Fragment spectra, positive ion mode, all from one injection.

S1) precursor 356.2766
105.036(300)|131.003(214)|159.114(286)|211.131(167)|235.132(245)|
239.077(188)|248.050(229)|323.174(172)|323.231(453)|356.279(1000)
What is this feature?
Ion formula probably C20H38NO4+. This scan alone may not settle the call. Some main peaks are unassigned, so the spectrum may be mixed. RT 4.3 min.

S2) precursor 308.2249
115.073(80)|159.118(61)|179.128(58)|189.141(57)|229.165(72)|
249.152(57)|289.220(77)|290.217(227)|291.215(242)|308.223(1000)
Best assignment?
Precursor loses H2O to 290.217, C3H9N to 249.152. Low-mass fragments fit 159.118 C12H15+. RT 3.7 min.

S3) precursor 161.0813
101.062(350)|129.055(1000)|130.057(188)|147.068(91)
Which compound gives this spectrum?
Precursor loses CH4O to 129.055, C2H4O2 to 101.062. Likely formula C7H12O4 ([M+H]+, ion C7H13O4+). This scan alone may not settle the call. Estimated probability 0.89. RT 2.8 min.
Chance of each structure for C7H12O4 [M+H]+: Dimethyl glutarate, COC(=O)CCCC(=O)OC 0.10; dimethyl 2-methylbutanedioate, COC(=O)CC(C)C(=O)OC 0.04; something else 0.86

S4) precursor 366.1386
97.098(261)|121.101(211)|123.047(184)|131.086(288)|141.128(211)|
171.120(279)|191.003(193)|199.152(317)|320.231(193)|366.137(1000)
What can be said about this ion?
Ion formula probably C20H22NaO5+. What was isolated is the M+1 isotope of that ion. RT 7.9 min.

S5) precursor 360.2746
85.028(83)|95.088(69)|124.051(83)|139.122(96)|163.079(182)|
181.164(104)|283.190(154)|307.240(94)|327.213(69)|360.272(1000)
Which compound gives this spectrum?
Fragment formulas: 283.190 C16H27O4+, 85.028 C4H5O2+. Ion formula probably C19H38NO5+. RT 4.4 min.

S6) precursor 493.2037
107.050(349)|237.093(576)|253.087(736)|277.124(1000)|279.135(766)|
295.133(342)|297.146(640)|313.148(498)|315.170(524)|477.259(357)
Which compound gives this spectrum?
Ion formula probably C25H33O10+. This scan alone may not settle the call. Some main peaks are unassigned, so the spectrum may be mixed. RT 2.7 min.

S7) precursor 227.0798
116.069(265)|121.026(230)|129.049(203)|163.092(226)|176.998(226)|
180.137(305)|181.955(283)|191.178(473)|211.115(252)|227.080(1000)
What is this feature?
Composition C11H12N2NaO2+; not identified further. Another ion of the same compound would help confirm this. Some main peaks are unassigned, so the spectrum may be mixed. RT 1.3 min.

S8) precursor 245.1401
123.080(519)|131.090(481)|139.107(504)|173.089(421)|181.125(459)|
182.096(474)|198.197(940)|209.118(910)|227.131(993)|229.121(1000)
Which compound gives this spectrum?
Precursor loses H2O to 227.131, CH2O2 + H2O to 181.125. RT 3.2 min.

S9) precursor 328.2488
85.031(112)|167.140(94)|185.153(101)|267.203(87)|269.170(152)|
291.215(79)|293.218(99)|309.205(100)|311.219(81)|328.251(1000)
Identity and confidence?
Ion formula probably C18H34NO4+. This scan alone may not settle the call. RT 4.5 min.

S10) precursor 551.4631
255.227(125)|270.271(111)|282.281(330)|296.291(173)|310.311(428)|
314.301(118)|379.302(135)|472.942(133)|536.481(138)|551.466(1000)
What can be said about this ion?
Ion formula probably C32H64NaO5+. Another ion of the same compound would help confirm this. Some main peaks are unassigned, so the spectrum may be mixed. RT 8.9 min.

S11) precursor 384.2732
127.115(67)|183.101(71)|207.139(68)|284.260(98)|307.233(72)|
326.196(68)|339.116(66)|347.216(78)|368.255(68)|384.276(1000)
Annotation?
Ion formula probably C21H38NO5+. RT 4.2 min.

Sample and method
Organism: Homo sapiens
Instrument: maXis
Preparation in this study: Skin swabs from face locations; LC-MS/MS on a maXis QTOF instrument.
Time: day 1, 8 hours after first use
Treatment: Colgate facial cleanser
Material: facial skin swab
Dataset: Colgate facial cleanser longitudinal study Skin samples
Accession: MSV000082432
